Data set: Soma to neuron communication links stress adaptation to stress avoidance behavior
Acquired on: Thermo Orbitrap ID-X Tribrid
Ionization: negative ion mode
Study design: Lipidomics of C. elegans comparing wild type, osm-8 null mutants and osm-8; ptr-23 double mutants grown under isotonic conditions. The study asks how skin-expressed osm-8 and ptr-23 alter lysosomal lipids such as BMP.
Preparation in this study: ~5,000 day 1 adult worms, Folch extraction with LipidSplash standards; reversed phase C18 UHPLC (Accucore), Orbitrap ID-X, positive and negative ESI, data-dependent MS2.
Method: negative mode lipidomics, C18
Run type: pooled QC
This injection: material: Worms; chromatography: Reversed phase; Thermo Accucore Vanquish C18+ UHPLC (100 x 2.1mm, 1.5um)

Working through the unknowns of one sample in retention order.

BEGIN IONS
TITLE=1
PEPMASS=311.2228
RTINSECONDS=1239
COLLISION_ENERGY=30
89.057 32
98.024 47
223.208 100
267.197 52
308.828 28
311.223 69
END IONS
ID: Ion formula C18H31O4-; adduct and structure open. This scan alone may not settle the call. The spectrum may be mixed.

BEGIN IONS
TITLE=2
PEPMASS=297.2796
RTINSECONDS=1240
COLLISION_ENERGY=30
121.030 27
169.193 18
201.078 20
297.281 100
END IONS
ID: Ion formula probably C19H37O2-. The spectrum may be mixed.

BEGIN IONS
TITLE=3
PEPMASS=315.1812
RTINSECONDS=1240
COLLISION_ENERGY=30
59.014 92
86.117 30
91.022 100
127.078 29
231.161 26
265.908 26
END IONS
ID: Ion formula probably C16H27O6-. This scan alone may not settle the call. The spectrum may be mixed.

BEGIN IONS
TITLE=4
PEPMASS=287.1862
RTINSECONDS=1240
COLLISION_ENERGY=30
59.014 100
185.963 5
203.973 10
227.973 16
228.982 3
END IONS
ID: Ion formula probably C15H27O5-. Another ion of the same compound would help confirm this. The spectrum may be mixed.
Annotated peaks: 59.014 = C2H3O2-

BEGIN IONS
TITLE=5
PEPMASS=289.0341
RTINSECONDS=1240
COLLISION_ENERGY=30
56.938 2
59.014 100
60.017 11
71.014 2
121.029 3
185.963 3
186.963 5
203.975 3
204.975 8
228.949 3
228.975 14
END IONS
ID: Ranked ion formulas (unconfirmed): C8H10N4O6P- (score 0.10, explains 41%). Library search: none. The spectrum may be mixed.

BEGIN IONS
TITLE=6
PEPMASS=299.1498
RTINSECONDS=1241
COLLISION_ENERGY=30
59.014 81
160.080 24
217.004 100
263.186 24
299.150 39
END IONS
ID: Ion formula probably C15H23O6-. This scan alone may not settle the call. The spectrum may be mixed.

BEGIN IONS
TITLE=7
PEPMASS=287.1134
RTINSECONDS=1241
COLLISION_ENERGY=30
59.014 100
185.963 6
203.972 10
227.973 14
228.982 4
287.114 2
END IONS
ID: Ion formula probably C13H19O7-. The spectrum may be mixed.
Annotated peaks: 59.014 = C2H3O2- | 287.114 = C13H19O7- precursor

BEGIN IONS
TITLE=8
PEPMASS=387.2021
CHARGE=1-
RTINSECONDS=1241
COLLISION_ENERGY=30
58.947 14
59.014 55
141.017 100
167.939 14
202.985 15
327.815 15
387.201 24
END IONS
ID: Ion formula probably C19H31O8-. Another ion of the same compound would help confirm this. Some main peaks are unassigned, so the spectrum may be mixed. The spectrum may be mixed.

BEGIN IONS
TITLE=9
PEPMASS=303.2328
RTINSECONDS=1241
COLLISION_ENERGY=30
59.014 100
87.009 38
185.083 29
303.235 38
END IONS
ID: Ion formula probably C20H31O2-. This scan alone may not settle the call. The spectrum may be mixed.
Annotated peaks: 59.014 = C2H3O2- | 303.235 = C20H31O2- precursor

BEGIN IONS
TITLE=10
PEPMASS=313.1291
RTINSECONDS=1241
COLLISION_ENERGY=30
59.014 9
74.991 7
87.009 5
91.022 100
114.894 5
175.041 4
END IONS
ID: Ion formula probably C15H21O7-. Another ion of the same compound would help confirm this. Some main peaks are unassigned, so the spectrum may be mixed. The spectrum may be mixed.

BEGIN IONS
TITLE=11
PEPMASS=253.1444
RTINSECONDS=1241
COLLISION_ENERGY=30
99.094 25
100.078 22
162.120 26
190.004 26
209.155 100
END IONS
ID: Likely formula C14H22O4 ([M-H]-, ion C14H21O4-). The spectrum may be mixed.
Annotated peaks: 209.155 = C13H21O2- (loss of CO2)
Possible structures for C14H22O4 [M-H]- (probability): C=C1C(=O)OC(CCCCCCCC)C1C(=O)O: 0.26 | 4-methyl-2-octyl-5-oxo-2H-furan-3-carboxylic acid, CCCCCCCCC1OC(=O)C(C)=C1C(=O)O: 0.04 | none of these: 0.70

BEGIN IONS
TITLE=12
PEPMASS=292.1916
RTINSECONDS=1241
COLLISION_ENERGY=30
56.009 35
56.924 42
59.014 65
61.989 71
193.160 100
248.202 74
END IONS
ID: Ion formula C17H26NO3-; adduct and structure open. This scan alone may not settle the call.
Annotated peaks: 59.014 = C2H3O2- | 193.160 = C13H21O- (loss of C4H5NO2) | 248.202 = C16H26NO- (loss of CO2)

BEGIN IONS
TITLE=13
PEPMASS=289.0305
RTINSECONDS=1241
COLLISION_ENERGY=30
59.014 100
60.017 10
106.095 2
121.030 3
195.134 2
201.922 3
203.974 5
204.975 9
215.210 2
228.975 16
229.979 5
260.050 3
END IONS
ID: Ranked ion formulas (unconfirmed): C9H9N2O9- (score 0.39, explains 34%). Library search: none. The spectrum may be mixed.

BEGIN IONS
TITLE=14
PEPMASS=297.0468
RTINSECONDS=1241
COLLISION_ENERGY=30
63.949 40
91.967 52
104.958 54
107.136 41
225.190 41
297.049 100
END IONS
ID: Likely inorganic or metal-containing ion. The spectrum may be mixed.

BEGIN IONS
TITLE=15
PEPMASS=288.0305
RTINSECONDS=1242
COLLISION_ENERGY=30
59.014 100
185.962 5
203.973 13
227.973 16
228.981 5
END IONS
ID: Ranked ion formulas (unconfirmed): C11H12Cl2N3O2- (score 0.11, explains 86%). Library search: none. The spectrum may be mixed.

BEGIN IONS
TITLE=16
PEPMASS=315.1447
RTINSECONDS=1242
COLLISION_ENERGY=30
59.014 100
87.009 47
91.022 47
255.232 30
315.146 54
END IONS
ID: Ion formula C15H23O7-; adduct and structure open. This scan alone may not settle the call. The spectrum may be mixed.
Annotated peaks: 59.014 = C2H3O2- | 87.009 = C3H3O3- | 315.146 = C15H23O7- precursor

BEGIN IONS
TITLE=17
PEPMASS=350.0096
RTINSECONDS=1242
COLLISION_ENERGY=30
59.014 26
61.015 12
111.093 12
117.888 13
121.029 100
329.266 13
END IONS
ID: No formula scored well. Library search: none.

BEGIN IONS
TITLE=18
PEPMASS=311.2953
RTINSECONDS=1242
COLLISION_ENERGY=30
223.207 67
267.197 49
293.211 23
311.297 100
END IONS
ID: Ion formula C20H39O2-; adduct and structure open. The spectrum may be mixed.

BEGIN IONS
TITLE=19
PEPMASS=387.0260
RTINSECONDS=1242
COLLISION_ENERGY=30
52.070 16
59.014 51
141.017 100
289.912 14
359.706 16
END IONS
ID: Reads as salt cluster ion (C10H15O10Na4-). This scan alone may not settle the call. The spectrum may be mixed.

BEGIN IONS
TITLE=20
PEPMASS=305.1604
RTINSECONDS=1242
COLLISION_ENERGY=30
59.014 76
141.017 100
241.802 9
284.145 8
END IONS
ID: Ion formula probably C14H25O7-. This scan alone may not settle the call. Some main peaks are unassigned, so the spectrum may be mixed. The spectrum may be mixed.

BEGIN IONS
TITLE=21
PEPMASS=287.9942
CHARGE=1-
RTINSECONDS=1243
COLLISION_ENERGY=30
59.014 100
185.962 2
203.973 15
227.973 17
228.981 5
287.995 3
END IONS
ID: Losses from the precursor: C2H4O2 to 227.973. Ranked ion formulas (unconfirmed): C8H8N3O5P2- (score 0.58, explains 93%). The first would be C8H9N3O5P2 as [M-H]-. Assuming C8H8N3O5P2-: fragment formulas: 227.973 C6H4N3O3P2-, 203.973 C4H4N3O3P2-, 59.014 C2H3O2-. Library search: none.

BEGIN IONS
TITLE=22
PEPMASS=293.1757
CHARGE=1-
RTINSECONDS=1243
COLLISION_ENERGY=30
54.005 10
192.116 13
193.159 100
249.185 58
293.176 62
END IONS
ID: Likely formula C17H26O4 ([M-H]-, ion C17H25O4-).
Annotated peaks: 192.116 = C12H16O2-• | 193.159 = C13H21O- (loss of C4H4O3) | 249.185 = C16H25O2- (loss of CO2) | 293.176 = C17H25O4- precursor

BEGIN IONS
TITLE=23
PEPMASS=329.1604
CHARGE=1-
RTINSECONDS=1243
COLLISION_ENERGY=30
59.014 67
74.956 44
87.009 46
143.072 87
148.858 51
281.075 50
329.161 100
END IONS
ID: Ion formula probably C16H25O7-. This scan alone may not settle the call.
Annotated peaks: 59.014 = C2H3O2- | 87.009 = C3H3O3- | 143.072 = C7H11O3- (loss of C9H14O4) | 329.161 = C16H25O7- precursor

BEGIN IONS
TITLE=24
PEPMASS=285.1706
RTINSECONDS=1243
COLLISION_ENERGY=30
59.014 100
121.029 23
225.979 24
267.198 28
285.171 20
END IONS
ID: Ion formula probably C15H25O5-. The spectrum may be mixed.
Annotated peaks: 59.014 = C2H3O2- | 121.029 = C7H5O2- (loss of C8H20O3) | 285.171 = C15H25O5- precursor

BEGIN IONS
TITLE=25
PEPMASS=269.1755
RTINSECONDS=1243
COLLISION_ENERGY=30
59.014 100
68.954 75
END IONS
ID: Ion formula probably C15H25O4-. This scan alone may not settle the call. The spectrum may be mixed.
Annotated peaks: 59.014 = C2H3O2-

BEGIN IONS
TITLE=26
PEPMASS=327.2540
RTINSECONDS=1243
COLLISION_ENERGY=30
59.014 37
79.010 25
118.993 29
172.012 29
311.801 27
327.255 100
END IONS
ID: Ion formula probably C19H35O4-. The spectrum may be mixed.

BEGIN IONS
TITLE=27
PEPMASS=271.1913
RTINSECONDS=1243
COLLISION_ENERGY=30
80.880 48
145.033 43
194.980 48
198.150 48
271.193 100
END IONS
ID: Ion formula C15H27O4-; adduct and structure open. This scan alone may not settle the call. The spectrum may be mixed.

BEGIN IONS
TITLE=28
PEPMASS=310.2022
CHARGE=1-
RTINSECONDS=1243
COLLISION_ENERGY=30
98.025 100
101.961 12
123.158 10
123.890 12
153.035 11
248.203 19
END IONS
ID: Ion formula probably C17H28NO4-.
Annotated peaks: 98.025 = C4H4NO2-

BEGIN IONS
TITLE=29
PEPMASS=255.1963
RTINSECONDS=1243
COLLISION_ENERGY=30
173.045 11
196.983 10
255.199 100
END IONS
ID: Ion formula probably C15H27O3-. This scan alone may not settle the call. The spectrum may be mixed.
